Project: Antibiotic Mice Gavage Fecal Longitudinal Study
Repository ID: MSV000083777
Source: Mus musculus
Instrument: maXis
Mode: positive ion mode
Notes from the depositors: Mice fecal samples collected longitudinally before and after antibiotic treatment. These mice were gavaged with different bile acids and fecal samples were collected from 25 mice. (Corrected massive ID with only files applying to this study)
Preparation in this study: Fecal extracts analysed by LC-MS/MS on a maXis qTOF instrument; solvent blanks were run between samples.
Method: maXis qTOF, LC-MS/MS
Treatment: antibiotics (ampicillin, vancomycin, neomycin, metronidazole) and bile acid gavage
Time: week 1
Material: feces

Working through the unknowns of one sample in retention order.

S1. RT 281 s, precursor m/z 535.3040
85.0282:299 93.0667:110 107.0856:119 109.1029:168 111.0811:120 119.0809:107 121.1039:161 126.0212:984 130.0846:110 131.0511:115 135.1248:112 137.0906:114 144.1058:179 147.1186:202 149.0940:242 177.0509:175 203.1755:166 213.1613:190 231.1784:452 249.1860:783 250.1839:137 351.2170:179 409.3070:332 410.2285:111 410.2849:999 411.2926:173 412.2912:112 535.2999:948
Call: C25H47N2O8S+; most likely C25H46N2O8S as [M+H]+. No structure assigned.
Ranked candidates for C25H46N2O8S [M+H]+: C[N+](C)(C)CC(CC(=O)[O-])OC(=O)CCCCCCCC=CCCCCCC(=O)NCCS(=O)(=O)O (in silico), p=0.22; something else, p=0.78
Peak assignments: 535.2999 = C25H47N2O8S+ precursor; 410.2285 = C22H34O7+•; 351.2170 = C20H31O5+; 250.1839 = C12H28NO2S+; 249.1860 = C16H25O2+; 231.1784 = C13H27OS+; 203.1755 = C10H23N2O2+; 177.0509 = C5H9N2O5+; 126.0212 = C2H8NO3S+; 119.0809 = C4H11N2O2+; 111.0811 = C7H11O+; 107.0856 = C8H11+; 93.0667 = C2H9N2O2+; 85.0282 = C4H5O2+

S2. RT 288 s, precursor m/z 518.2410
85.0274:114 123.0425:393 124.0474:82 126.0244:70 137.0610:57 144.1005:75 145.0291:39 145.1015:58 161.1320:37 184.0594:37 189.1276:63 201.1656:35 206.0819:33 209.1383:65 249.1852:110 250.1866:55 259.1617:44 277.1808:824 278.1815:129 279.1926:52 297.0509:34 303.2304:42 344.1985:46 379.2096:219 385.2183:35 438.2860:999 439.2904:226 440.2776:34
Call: C24H40NO9S+; most likely C24H39NO9S as [M+H]+. No structure assigned.
Ranked candidates for C24H39NO9S [M+H]+: C[N+](C)(C)CC(CC(=O)[O-])OC(=O)CCCCCCCCCCc1cc(O)cc(OS(=O)(=O)O)c1 (in silico), p=0.22; something else, p=0.78
Peak assignments: 438.2860 = C24H40NO6+; 379.2096 = C21H31O6+; 303.2304 = C20H31O2+; 277.1808 = C17H25O3+; 249.1852 = C16H25O2+; 209.1383 = C9H21O5+; 189.1276 = C13H17O+; 145.1015 = C11H13+; 85.0274 = C4H5O2+

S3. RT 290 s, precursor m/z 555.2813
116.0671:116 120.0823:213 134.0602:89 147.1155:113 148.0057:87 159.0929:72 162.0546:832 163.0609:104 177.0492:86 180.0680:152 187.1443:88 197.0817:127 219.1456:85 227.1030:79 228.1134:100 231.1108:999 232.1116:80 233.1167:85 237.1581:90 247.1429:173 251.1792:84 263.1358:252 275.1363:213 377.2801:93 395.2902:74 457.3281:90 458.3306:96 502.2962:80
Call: C29H39N4O7+; most likely C29H38N4O7 as [M+H]+. No structure assigned. This scan alone may not settle the call.
Ranked candidates for C29H38N4O7 [M+H]+: CC(C)CC(N)C(=O)NC(C(=O)NC(Cc1ccccc1)C(=O)N1CCCC1C(=O)O)C(O)c1ccc(O)cc1 (in silico), p=0.10; something else, p=0.90
Peak assignments: 251.1792 = C19H23+; 247.1429 = C14H19N2O2+; 237.1581 = C13H21N2O2+; 228.1134 = C13H14N3O+; 227.1030 = C10H15N2O4+; 219.1456 = C8H19N4O3+; 187.1443 = C9H19N2O2+; 180.0680 = C12H8N2+•; 177.0492 = C5H9N2O5+; 163.0609 = C7H7N4O+; 162.0546 = C9H8NO2+; 134.0602 = C8H8NO+

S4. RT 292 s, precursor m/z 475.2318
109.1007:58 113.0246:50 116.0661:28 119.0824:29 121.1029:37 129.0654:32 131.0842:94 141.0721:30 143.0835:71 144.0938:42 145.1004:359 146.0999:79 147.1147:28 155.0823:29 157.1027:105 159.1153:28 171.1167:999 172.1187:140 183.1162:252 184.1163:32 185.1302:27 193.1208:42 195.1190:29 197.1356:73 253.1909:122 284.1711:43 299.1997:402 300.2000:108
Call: Precursor loses C6H8O6 to 299.1997. Low-mass fragments fit 171.1167 C13H15+, 145.1004 C11H13+, 109.1007 C8H13+.

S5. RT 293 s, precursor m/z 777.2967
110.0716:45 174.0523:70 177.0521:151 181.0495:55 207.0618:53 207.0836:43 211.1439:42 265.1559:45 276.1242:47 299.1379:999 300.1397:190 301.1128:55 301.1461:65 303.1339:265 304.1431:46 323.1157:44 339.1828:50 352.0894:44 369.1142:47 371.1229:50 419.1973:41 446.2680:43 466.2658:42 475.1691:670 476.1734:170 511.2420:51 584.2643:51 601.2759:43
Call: Ion formula probably C39H45N4O13+.
Peak assignments: 584.2643 = C35H38NO7+; 371.1229 = C19H19N2O6+; 323.1157 = C22H15N2O+; 304.1431 = C19H18N3O+; 303.1339 = C16H19N2O4+; 299.1379 = C17H19N2O3+; 276.1242 = C15H18NO4+; 265.1559 = C14H21N2O3+; 211.1439 = C11H19N2O2+; 207.0618 = C6H11N2O6+; 177.0521 = C8H7N3O2+•; 110.0716 = C5H8N3+

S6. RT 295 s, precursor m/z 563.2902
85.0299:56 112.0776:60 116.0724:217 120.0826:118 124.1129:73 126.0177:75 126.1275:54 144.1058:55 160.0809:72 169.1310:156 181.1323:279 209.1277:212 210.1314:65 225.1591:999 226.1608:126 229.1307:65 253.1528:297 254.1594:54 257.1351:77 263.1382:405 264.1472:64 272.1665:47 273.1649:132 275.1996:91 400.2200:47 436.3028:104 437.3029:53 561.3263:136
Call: Ion formula probably C28H43N4O6S+.
Peak assignments: 436.3028 = C25H42NO5+; 400.2200 = C22H30N3O4+; 275.1996 = C18H27O2+; 273.1649 = C21H21+; 272.1665 = C14H26NO2S+; 263.1382 = C14H19N2O3+; 257.1351 = C17H21S+; 254.1594 = C10H24NO6+; 253.1528 = C13H21N2O3+; 225.1591 = C12H21N2O2+; 209.1277 = C11H17N2O2+; 181.1323 = C10H17N2O+; 126.1275 = C8H16N+; 126.0177 = C5H4NO3+; 124.1129 = C8H14N+

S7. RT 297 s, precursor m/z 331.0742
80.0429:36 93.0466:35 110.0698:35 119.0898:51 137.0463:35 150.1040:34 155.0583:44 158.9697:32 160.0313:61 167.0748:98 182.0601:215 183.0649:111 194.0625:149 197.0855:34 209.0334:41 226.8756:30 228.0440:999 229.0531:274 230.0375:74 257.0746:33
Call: Ion formula probably C16H15N2O4S+.
Peak assignments: 194.0625 = C10H12NOS+; 183.0649 = C9H11O4+; 182.0601 = C12H8NO+

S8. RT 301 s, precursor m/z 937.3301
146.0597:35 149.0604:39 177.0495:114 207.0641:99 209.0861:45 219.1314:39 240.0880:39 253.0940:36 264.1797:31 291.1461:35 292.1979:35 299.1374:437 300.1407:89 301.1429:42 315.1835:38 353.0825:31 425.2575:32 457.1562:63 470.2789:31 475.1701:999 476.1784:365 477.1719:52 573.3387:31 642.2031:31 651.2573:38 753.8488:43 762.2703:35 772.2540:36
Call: Tentatively Bilirubin diglucuronide, C=CC1=C(C)C(=Cc2[nH]c(Cc3[nH]c(C=C4NC(=O)C(C)=C4C=C)c(C)c3CCC(=O)OC3OC(C(=O)O)C(O)C(O)C3O)c(CCC(=O)OC3OC(C(=O)O)C(O)C(O)C3O)c2C)NC1=O or a related isomer (C45H52N4O18, [M+H]+).
Ranked candidates for C45H52N4O18 [M+H]+: Bilirubin diglucuronide, C=CC1=C(C)C(=Cc2[nH]c(Cc3[nH]c(C=C4NC(=O)C(C)=C4C=C)c(C)c3CCC(=O)OC3OC(C(=O)O)C(O)C(O)C3O)c(CCC(=O)OC3OC(C(=O)O)C(O)C(O)C3O)c2C)NC1=O, p=0.30; C=CC1=C(C)C(OC(=O)C2OC(O)C(O)C(O)C2O)=NC1=Cc1[nH]c(Cc2[nH]c(C=C3N=C(OC(=O)C4OC(O)C(O)C(O)C4O)C(C=C)=C3C)c(C)c2CCC(=O)O)c(CCC(=O)O)c1C, p=0.04; something else, p=0.66
Peak assignments: 299.1374 = C17H19N2O3+; 207.0641 = C11H11O4+; 177.0495 = C5H9N2O5+

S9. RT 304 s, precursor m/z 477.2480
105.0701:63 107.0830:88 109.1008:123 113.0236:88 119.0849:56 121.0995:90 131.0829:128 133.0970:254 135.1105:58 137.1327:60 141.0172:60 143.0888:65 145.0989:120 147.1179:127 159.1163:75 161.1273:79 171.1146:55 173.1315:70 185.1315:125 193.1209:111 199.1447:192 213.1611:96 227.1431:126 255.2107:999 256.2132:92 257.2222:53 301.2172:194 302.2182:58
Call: Precursor loses C6H8O6 to 301.2172. Low-mass fragments fit 159.1163 C12H15+, 137.1327 C10H17+, 133.0970 C5H13N2O2+, 119.0849 C9H11+, 113.0236 C5H5O3+, 109.1008 C8H13+, 105.0701 C8H9+.

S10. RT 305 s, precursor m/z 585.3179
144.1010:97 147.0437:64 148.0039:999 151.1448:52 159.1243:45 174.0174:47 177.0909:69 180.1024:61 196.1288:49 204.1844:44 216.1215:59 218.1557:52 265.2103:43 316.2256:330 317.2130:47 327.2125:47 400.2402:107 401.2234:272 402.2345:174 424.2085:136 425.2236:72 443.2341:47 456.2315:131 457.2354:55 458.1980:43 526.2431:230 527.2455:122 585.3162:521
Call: Ion formula probably C27H50N2NaO8S+. Another ion of the same compound would help confirm this.
Peak assignments: 585.3162 = C27H50N2NaO8S+ precursor; 526.2431 = C24H41NNaO8S+; 425.2236 = C19H34N2NaO7+; 424.2085 = C20H33NaO8+•; 401.2234 = C17H34N2NaO7+; 317.2130 = C17H33O3S+; 265.2103 = C12H29N2O4+; 218.1557 = C11H24NOS+; 180.1024 = C10H14NO2+; 177.0909 = C11H13O2+; 148.0039 = C2H7NNaO3S+; 147.0437 = C9H7O2+; 144.1010 = C7H14NO2+

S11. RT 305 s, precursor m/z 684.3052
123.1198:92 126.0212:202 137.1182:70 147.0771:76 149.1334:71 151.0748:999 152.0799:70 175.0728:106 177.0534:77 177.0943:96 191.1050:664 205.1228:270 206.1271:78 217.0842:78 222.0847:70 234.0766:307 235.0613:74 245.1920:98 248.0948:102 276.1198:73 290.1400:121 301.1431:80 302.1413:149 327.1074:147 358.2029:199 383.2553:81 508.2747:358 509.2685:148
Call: Ion formula probably C33H50NO12S+.
Ranked candidates for C33H49NO12S [M+H]+: CC(=CCCC1(C)CCc2cc(OC3OC(C(=O)O)C(O)C(O)C3O)c(C)c(C)c2O1)CCC=C(C)CCC(=O)NCCS(=O)(=O)O (in silico), p=0.12; something else, p=0.88
Peak assignments: 509.2685 = C31H41O4S+; 383.2553 = C25H35O3+; 327.1074 = C15H19O8+; 302.1413 = C14H24NO4S+; 301.1431 = C18H21O4+; 248.0948 = C10H18NO4S+; 245.1920 = C14H29OS+; 234.0766 = C12H12NO4+; 205.1228 = C13H17O2+; 177.0943 = C8H17O2S+; 177.0534 = C10H9O3+; 151.0748 = C9H11O2+; 126.0212 = C2H8NO3S+

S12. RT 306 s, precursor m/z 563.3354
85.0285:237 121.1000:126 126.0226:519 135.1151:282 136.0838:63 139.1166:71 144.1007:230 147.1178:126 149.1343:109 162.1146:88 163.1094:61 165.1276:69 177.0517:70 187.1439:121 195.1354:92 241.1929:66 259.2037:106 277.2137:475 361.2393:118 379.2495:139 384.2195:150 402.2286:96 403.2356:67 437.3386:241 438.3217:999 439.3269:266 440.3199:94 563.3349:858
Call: Ion formula probably C27H51N2O8S+.
Ranked candidates for C27H50N2O8S [M+H]+: C[N+](C)(C)CC(CC(=O)[O-])OC(=O)CCCCCCCC=CCCCCCCCC(=O)NCCS(=O)(=O)O (in silico), p=0.18; something else, p=0.82
Peak assignments: 563.3349 = C27H51N2O8S+ precursor; 402.2286 = C20H36NO5S+; 384.2195 = C20H34NO4S+; 361.2393 = C19H37O4S+; 259.2037 = C18H27O+; 187.1439 = C9H19N2O2+; 165.1276 = C11H17O+; 144.1007 = C7H14NO2+; 126.0226 = C2H8NO3S+; 121.1000 = C9H13+; 85.0285 = C4H5O2+

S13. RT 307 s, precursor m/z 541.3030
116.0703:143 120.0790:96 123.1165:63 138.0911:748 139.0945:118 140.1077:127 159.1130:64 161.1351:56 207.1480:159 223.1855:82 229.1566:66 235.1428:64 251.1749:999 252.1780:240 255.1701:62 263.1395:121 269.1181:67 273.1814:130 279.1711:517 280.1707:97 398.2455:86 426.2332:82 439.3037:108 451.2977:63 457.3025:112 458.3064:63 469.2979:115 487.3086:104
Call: Ion formula probably C29H41N4O6+.
Peak assignments: 457.3025 = C27H41N2O4+; 451.2977 = C28H39N2O3+; 280.1707 = C19H22NO+; 279.1711 = C15H23N2O3+; 273.1814 = C13H25N2O4+; 269.1181 = C17H17O3+; 263.1395 = C14H19N2O3+; 255.1701 = C13H23N2O3+; 251.1749 = C14H23N2O2+; 235.1428 = C13H19N2O2+; 207.1480 = C12H19N2O+; 159.1130 = C7H15N2O2+; 140.1077 = C8H14NO+; 138.0911 = C8H12NO+; 123.1165 = C9H15+; 116.0703 = C5H10NO2+

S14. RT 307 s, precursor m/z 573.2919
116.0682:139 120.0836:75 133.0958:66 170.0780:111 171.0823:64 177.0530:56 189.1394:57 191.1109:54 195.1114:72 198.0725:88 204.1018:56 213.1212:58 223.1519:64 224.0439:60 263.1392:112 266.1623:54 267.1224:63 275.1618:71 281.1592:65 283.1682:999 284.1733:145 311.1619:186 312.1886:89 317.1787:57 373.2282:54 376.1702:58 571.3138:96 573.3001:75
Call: Ion formula probably C29H41N4O8+. This scan alone may not settle the call.
Peak assignments: 376.1702 = C15H26N3O8+; 283.1682 = C19H23O2+; 263.1392 = C14H19N2O3+; 204.1018 = C12H14NO2+; 198.0725 = C4H12N3O6+; 195.1114 = C10H15N2O2+; 189.1394 = C12H17N2+; 170.0780 = C3H12N3O5+

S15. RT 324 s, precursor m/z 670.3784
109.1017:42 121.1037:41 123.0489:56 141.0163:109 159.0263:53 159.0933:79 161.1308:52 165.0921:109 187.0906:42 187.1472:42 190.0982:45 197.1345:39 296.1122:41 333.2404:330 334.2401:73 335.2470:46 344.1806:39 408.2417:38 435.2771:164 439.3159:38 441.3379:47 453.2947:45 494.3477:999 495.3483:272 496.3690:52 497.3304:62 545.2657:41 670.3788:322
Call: C34H56NO12+; most likely C34H55NO12 as [M+H]+. No structure assigned. This scan alone may not settle the call.
Ranked candidates for C34H55NO12 [M+H]+: C[N+](C)(C)CC(CC(=O)[O-])OC(=O)CCCCCCCCCCCCCCc1cc(O)cc(OC2OC(C(=O)O)C(O)C(O)C2O)c1 (in silico), p=0.18; something else, p=0.82
Peak assignments: 670.3788 = C34H56NO12+ precursor; 497.3304 = C24H49O10+; 494.3477 = C28H48NO6+; 333.2404 = C21H33O3+; 296.1122 = C14H18NO6+; 187.1472 = C14H19+; 109.1017 = C8H13+
